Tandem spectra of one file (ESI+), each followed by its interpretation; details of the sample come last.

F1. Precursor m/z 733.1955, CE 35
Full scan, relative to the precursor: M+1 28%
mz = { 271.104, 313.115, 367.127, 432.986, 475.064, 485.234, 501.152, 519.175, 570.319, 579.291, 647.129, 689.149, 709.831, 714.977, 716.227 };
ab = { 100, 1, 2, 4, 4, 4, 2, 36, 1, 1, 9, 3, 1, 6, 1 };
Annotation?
Tentative formulas, best first: C33H34N4NaO14+ (score 0.11, explains 82%). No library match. Retention 3467 s.

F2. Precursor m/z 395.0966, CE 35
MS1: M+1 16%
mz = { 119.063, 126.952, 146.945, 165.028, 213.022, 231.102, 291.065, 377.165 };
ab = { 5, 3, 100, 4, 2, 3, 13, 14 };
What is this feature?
Composition C18H19O10+; not identified further. A better scan would help confirm this. Some main peaks are unassigned, so the spectrum may be mixed. Retention 3473 s.

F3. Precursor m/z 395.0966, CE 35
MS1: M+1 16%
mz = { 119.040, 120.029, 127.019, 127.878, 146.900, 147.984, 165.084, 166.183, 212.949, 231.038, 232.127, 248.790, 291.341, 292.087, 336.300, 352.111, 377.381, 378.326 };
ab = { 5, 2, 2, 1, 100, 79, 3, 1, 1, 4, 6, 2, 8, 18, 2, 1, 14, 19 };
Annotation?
Composition C18H19O10+; not identified further. A better scan would help confirm this. Some main peaks are unassigned, so the spectrum may be mixed. Retention 3474 s.

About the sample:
Listed for the study as a whole: Petroselinum crispum, blank sample
MS platform: LTQ-FT (Thermo Fisher Scientific)
Sample: organism: Petroselinum crispum; cultivar: Paramount; treatment: greenhouse grown, 34S labeled; tissue: shoot
Study: LC-MS analysis of parsley
